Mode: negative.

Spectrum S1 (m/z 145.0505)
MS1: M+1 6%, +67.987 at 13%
57.034   51% C3H5O- (loss of C3H4O3)
61.913   11%
71.050   38% C4H7O- (loss of C2H2O3)
73.029   19% C3H5O2- (loss of C3H4O2)
83.050   28% C5H7O- (loss of CH2O3)
89.125   15%
99.045   13% C5H7O2- (loss of CH2O2)
99.925   12%
100.933   100%
101.060   15% C5H9O2- (loss of CO2)
115.920   13%
127.039   31% C6H7O3- (loss of H2O)
128.078   15%
145.050   35% precursor
ID: Composition C6H9O4-; not identified further. RT 3.8 min. CE 35.

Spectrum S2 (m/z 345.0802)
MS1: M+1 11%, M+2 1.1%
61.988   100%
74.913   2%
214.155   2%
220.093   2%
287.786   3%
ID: No confident formula. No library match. RT 4.0 min. CE 35.

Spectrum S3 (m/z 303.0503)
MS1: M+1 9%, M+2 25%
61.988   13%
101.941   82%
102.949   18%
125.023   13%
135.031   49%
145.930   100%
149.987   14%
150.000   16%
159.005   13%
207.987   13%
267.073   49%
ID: Composition C10H12ClN4O5-; not identified further. Some main peaks are unassigned, so the spectrum may be mixed. RT 4.0 min. CE 35.

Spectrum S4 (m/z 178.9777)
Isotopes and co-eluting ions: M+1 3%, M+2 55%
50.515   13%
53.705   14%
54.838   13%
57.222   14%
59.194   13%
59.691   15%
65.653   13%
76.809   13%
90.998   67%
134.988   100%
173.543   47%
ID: Reads as inorganic or metal-containing ion. A better scan would help confirm this. RT 3.8 min. CE 35.

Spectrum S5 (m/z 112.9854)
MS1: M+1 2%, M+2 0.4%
63.124   2%
68.995   100% CF3- (loss of CO2)
106.088   2%
ID: Tentatively Trifluoroacetic acid, O=C(O)C(F)(F)F (C2HF3O2, [M-H]-). Class: Carboxylic acids and derivatives. RT 3.8 min. CE 35.
Ranked candidates for C2HF3O2 [M-H]-: Trifluoroacetic acid, O=C(O)C(F)(F)F (0.51) | none of these (0.49)

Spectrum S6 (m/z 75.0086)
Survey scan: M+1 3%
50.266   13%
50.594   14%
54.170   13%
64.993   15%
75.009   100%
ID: Composition C2H3O3-; not identified further. A better scan would help confirm this. RT 4.0 min. CE 35.

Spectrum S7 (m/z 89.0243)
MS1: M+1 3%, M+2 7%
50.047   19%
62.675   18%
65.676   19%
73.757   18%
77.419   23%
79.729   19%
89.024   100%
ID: Best ion formula, uncertain: C3H5O3-. May be an in-source fragment. RT 4.0 min. CE 35.

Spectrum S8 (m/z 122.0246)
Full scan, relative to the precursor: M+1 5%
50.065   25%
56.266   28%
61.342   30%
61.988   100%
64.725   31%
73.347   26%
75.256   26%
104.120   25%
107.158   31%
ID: Composition C6H4NO2-; not identified further. A better scan would help confirm this. Some main peaks are unassigned, so the spectrum may be mixed. RT 3.8 min. CE 35.

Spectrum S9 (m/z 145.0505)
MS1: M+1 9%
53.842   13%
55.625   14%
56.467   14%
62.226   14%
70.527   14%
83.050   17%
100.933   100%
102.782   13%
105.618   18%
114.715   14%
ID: Best ion formula, uncertain: C6H9O4-. Some main peaks are unassigned, so the spectrum may be mixed. RT 3.8 min. CE 35.

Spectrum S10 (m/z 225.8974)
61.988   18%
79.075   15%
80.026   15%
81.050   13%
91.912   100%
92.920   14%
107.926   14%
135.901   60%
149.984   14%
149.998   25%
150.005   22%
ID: Reads as inorganic or metal-containing ion. RT 3.9 min. CE 35.

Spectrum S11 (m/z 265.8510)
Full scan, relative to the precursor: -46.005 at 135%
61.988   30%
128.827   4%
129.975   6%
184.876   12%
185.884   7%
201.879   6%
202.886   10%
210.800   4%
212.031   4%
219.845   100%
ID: Reads as inorganic or metal-containing ion. RT 3.8 min. CE 35.

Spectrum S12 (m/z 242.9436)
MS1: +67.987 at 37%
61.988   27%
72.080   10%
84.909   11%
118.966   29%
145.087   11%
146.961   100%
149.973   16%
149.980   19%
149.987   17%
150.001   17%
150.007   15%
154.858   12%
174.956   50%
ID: Reads as inorganic or metal-containing ion. A better scan would help confirm this. RT 3.8 min. CE 35.

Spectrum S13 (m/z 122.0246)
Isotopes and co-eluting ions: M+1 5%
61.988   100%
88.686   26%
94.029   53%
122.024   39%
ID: Best ion formula, uncertain: C6H4NO2-. Some main peaks are unassigned, so the spectrum may be mixed. RT 3.9 min. CE 35.

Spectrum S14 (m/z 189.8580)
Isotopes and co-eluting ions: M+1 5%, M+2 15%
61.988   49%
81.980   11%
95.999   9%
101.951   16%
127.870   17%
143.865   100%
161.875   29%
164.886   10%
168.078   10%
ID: Reads as inorganic or metal-containing ion. RT 3.8 min. CE 35.

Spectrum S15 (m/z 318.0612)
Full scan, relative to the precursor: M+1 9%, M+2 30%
57.919   4%
60.046   4% C2H6NO-
108.020   4%
133.015   20%
150.042   100% C5H4N5O-
221.842   16%
250.009   4%
282.084   62% C10H12N5O5- (loss of HCl)
ID: [M+Cl]- of C10H13N5O5, probably Guanosine, Nc1nc2c(ncn2C2OC(CO)C(O)C2O)c(=O)[nH]1. Class: Purine nucleosides. RT 4.0 min. CE 35.
Ranked candidates for C10H13N5O5 [M+Cl]-: Guanosine, Nc1nc2c(ncn2C2OC(CO)C(O)C2O)c(=O)[nH]1 (0.87) | none of these (0.13)

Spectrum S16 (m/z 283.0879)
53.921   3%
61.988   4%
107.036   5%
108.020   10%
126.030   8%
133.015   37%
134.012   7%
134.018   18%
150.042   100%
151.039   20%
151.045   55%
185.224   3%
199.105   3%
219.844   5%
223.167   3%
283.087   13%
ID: Tentatively Guanosine, Nc1nc2c(ncn2C2OC(CO)C(O)C2O)c(=O)[nH]1 (C10H13N5O5, [M-H]-). Class: Purine nucleosides. The selected precursor is its M+1 isotope peak. RT 4.0 min. CE 35.

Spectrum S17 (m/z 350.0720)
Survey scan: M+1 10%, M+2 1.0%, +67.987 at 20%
107.036   3%
108.020   3%
133.015   18%
150.042   100% C5H4N5O-
282.084   65% C10H12N5O5- (loss of CHNaO2)
ID: [M-H+HCOONa]- of C10H13N5O5; a weak lead is Guanosine, Nc1nc2c(ncn2C2OC(CO)C(O)C2O)c(=O)[nH]1 or something close to it. Another ion of the same compound would help confirm this. RT 4.0 min. CE 35.

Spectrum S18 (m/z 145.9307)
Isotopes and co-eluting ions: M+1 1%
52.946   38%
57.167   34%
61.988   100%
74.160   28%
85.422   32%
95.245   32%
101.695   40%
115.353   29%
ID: Reads as inorganic or metal-containing ion. A better scan would help confirm this. RT 3.8 min. CE 35.

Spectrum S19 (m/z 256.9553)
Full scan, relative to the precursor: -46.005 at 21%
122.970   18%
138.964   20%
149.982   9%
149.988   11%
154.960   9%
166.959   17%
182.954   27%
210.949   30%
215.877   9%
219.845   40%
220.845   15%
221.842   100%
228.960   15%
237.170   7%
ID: Reads as inorganic or metal-containing ion. RT 3.8 min. CE 35.

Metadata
Source: Vibrio cholerae
Acquired on: Thermo Fusion Orbitrap
Material: bacterial cells
Strain: N16961 background
Method: rp neg
Run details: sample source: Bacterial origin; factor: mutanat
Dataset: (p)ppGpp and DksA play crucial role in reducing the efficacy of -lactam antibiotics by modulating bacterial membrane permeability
